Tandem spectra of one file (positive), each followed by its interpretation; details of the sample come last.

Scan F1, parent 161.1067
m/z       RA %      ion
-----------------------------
144.0793  100       C10H10N+ (loss of NH3)
143.0721  65        C10H9N+•
115.0539  40        C9H7+ (loss of CH6N2)
145.0835  28
117.0676  24
127.0549  16
142.0620  13
97.9662   12
132.1041  10
103.0584  8
100.9331  7
141.0535  7
118.9425  7
118.0711  7
132.0767  7
57.9858   7
116.9887  7
116.0555  7
119.0314  7
130.0650  6         C9H8N+ (loss of CH5N)
133.0815  6
136.9989  6
143.9364  6
128.0504  6
149.9747  6
155.0642  6
129.0672  6
146.0811  6
ID: Tentative composition C10H13N2+. This ion alone may not settle the call. It comes off at 1.5 min.

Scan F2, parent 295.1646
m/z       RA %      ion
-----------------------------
136.0756  100       C8H10NO+
137.0782  25
120.0816  12
147.0413  11
146.0576  10
119.0481  10        C8H7O+
165.0508  9
283.1205  8
103.0252  8
165.0075  8
96.0671   8
129.1214  8
187.9122  8
274.9262  8
138.0830  8
163.0423  8
110.0722  7
119.9701  7
124.0495  7
170.1797  7
132.0973  7
177.1286  7
185.0161  7
237.9375  7
186.1290  7
198.1713  7
167.1336  7
145.0260  7
ID: C15H23N2O4+; most likely C15H22N2O4 as [M+H]+. No structure assigned. Class: Carboxylic acids and derivatives. It comes off at 1.6 min.
Possible structures for C15H22N2O4 [M+H]+ (probability): CCCCC(NC(=O)C(N)Cc1ccc(O)cc1)C(=O)O: 0.04; H-Tyr-Ile-OH, CCC(C)C(NC(=O)C(N)Cc1ccc(O)cc1)C(=O)O: 0.03; H-Tyr-Leu-OH, CC(C)CC(NC(=O)C(N)Cc1ccc(O)cc1)C(=O)O: 0.03; none of these: 0.90

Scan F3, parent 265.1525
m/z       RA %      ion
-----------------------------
120.0805  100       C8H10N+
121.0848  26
103.0542  19        C8H7+
104.0528  15
177.0553  13
145.0284  12        C9H5O2+
217.9316  11
215.1470  9
190.9160  9
111.1195  9
149.0876  9
255.1604  8
111.0378  8
96.0145   7
190.1258  7
66.0868   7
110.0694  7
147.0702  7
162.9407  7
116.9629  7
143.0246  7
211.1568  7
118.0633  7
209.1121  7
93.0749   7
222.9249  7
183.9119  7
185.0485  7
ID: C14H21N2O3+; most likely C14H20N2O3 as [M+H]+. No structure assigned. A better scan would help confirm this. It comes off at 1.9 min.
Possible structures for C14H20N2O3 [M+H]+ (probability): Phenylalanylvaline, CC(C)C(NC(=O)C(N)Cc1ccccc1)C(=O)O: 0.17; CCOC(=O)C(C)NC(=O)C(N)Cc1ccccc1: 0.12; none of these: 0.71

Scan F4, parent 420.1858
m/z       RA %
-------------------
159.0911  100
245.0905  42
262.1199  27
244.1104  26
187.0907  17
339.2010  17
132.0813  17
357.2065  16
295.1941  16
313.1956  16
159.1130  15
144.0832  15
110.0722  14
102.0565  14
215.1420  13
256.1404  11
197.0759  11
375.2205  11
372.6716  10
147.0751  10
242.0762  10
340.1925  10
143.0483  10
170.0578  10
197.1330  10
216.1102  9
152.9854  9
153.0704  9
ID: By mass alone: 159.0911 C10H11N2+, 147.0751 C5H11N2O3+. Often a marker: 159.0911 (tryptophan immonium); isomers are possible. Formula: undetermined. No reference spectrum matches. It comes off at 1.9 min.

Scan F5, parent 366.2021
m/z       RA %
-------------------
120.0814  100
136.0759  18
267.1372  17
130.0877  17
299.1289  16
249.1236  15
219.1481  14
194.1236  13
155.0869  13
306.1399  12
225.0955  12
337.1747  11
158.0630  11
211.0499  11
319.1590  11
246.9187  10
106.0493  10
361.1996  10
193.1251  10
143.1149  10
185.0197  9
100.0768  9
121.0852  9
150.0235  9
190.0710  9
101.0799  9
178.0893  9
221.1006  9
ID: Tentative composition C18H28N3O5+. It comes off at 1.9 min.

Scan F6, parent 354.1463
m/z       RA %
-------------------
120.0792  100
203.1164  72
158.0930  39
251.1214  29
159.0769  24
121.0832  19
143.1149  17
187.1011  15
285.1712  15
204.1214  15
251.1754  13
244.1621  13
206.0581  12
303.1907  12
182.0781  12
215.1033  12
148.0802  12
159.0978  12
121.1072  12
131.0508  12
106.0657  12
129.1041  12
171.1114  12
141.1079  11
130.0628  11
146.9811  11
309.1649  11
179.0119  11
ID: Tentative composition C16H24N3O4S+. A better scan would help confirm this. It comes off at 2.0 min.

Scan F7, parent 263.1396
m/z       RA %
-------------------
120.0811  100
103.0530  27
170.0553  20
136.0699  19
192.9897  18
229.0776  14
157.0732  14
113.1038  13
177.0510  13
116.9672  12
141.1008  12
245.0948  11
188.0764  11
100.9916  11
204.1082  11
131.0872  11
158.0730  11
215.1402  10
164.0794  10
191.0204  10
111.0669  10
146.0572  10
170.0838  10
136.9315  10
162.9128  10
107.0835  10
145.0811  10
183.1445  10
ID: By mass alone: 120.0811 C8H10N+, 103.0530 C8H7+. Often a marker: 120.0811 (phenylalanine immonium); isomers are possible. Tentative formulas, best first: C14H19N2O3+ (32% of fragment height). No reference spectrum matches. It comes off at 2.0 min.

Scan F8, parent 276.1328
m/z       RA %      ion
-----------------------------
188.0695  100       C11H10NO2+ (loss of C3H8N2O)
146.0595  60        C9H8NO+
118.0645  26        C8H8N+
144.0826  23
170.0606  22
159.0900  21
147.0611  20
149.0207  20
117.0683  17
143.0757  17
212.1168  17        C13H14N3+ (loss of CH2O2 + H2O)
136.0731  12
189.0743  10
132.0822  9
174.9870  9
205.0948  9
209.0966  9
130.0640  9         C9H8N+
161.0332  9         C8H5N2O2+
123.1148  9
185.9862  9
209.9943  9
198.9920  9
163.1539  8
145.0667  8
169.9697  8
185.1134  8
135.9865  8
ID: Tentative composition C14H18N3O3+. Class: Carboxylic acids and derivatives. It comes off at 2.0 min.
Possible structures for C14H17N3O3 [M+H]+ (probability): Alanyl-tryptophan, CC(N)C(=O)NC(Cc1c[nH]c2ccccc12)C(=O)O: 0.30; CNCC(=O)NC(Cc1c[nH]c2ccccc12)C(=O)O: 0.04; 2-(ethylcarbamoylamino)-3-(1H-indol-3-yl)propanoic acid, CCNC(=O)NC(Cc1c[nH]c2ccccc12)C(=O)O: 0.03; tryptophylalanine, CC(NC(=O)C(N)Cc1c[nH]c2ccccc12)C(=O)O: 0.03; none of these: 0.60

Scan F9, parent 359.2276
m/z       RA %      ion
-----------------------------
183.1127  100       C9H15N2O2+
182.1280  93        C9H16N3O+
201.1223  48        C9H17N2O3+
215.1379  42        C10H19N2O3+
197.1272  39        C10H17N2O2+
155.1168  32        C8H15N2O+
138.0895  31        C6H10N4+•
129.0643  21
184.1136  21
210.1208  19
170.1187  18
102.0544  17        C4H8NO2+
341.2158  17        C16H29N4O4+ (loss of H2O)
196.1431  17        C10H18N3O+
132.0993  16
200.1404  16
228.1315  15
112.0876  15
129.1015  15        C6H13N2O+
202.1166  14
211.1048  13
116.0675  13
180.0639  12        C9H10NO3+
269.1462  11
136.0714  11        C3H10N3O3+
148.0723  11
346.1208  11
244.1612  11
ID: Tentative composition C16H31N4O5+. It comes off at 2.1 min.

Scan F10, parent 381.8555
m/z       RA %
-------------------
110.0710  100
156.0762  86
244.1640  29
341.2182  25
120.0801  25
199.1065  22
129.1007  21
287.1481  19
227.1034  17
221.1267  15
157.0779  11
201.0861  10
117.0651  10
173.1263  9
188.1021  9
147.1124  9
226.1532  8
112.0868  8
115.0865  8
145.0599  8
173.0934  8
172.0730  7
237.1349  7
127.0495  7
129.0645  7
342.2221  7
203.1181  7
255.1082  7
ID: By mass alone: 145.0599 C5H9N2O3+, 129.0645 C5H9N2O2+, 127.0495 C5H7N2O2+, 120.0801 C8H10N+, 117.0651 C4H9N2O2+, 115.0865 C5H11N2O+. Often a marker: 120.0801 (phenylalanine immonium); isomers are possible. Formula: undetermined. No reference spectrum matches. It comes off at 2.3 min.

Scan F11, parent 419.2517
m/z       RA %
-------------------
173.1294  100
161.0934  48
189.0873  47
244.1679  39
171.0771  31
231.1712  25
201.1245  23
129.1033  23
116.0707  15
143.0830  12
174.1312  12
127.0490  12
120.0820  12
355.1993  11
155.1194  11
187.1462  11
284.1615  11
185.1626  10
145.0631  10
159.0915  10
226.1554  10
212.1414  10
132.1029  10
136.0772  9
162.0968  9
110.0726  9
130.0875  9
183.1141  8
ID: Tentative composition C18H35N4O7+. A better scan would help confirm this. It comes off at 2.4 min.

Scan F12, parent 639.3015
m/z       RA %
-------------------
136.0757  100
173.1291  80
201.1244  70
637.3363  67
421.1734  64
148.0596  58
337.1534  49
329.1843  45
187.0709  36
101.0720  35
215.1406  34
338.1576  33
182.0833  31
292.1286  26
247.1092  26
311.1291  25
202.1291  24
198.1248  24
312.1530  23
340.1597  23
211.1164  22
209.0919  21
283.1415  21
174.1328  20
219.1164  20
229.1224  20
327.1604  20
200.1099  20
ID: By mass alone: 136.0757 C8H10NO+. Often a marker: 136.0757 (tyrosine immonium); isomers are possible. Formula: undetermined. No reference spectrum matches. It comes off at 2.4 min.

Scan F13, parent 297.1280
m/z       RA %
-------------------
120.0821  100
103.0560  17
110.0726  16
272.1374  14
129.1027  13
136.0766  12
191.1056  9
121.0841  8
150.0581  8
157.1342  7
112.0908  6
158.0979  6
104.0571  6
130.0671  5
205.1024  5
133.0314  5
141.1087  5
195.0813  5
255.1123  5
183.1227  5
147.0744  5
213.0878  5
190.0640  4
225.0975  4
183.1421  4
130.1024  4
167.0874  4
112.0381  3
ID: Ion formula C14H21N2O3S+; adduct and structure open. A better scan would help confirm this. It comes off at 2.4 min.

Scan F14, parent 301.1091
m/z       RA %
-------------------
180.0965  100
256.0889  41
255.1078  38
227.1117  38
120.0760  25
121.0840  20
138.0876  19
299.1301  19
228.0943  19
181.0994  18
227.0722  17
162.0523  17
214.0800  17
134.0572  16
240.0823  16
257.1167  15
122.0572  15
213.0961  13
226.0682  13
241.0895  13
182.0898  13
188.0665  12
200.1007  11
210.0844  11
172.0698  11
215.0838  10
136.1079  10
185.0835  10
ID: Formula: undetermined. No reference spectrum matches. It comes off at 2.9 min.

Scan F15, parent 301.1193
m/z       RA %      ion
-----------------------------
256.0973  100       C15H14NO3+ (loss of CH3NO)
162.0555  76
228.1018  44        C14H14NO2+ (loss of C2H3NO2)
180.1011  36        C10H14NO2+
241.0967  33        C14H13N2O2+ (loss of C2H4O2)
200.1082  32
227.1174  32        C14H15N2O+ (loss of C2H2O3)
255.1129  32        C15H15N2O2+ (loss of CH2O2)
214.0861  28        C13H12NO2+ (loss of C3H5NO2)
200.0706  17        C12H10NO2+
257.0989  15
186.0912  15        C12H12NO+
136.0751  15        C8H10NO+
240.0917  13
198.0842  13
134.0599  12        C8H8NO+
228.0666  12
283.1049  11
210.0937  11
201.1087  11
238.0851  11        C15H12NO2+ (loss of CH5NO2)
213.0994  10
148.0751  10        C9H10NO+
185.0935  10
229.1037  10
242.0824  10
172.0758  9         C11H10NO+
142.0749  9
ID: Tentative composition C16H17N2O4+. A better scan would help confirm this. It comes off at 3.0 min.

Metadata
Organism: Homo sapiens
Mass spectrometer: maXis
Preparation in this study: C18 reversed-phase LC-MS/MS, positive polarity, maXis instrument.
Method: C18 LC-MS/MS, positive mode, maXis
Material: stool
Clinical group: inflammatory bowel disease
Dataset: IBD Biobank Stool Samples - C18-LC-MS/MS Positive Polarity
Keywords: Human, IBD, Stool
Accession: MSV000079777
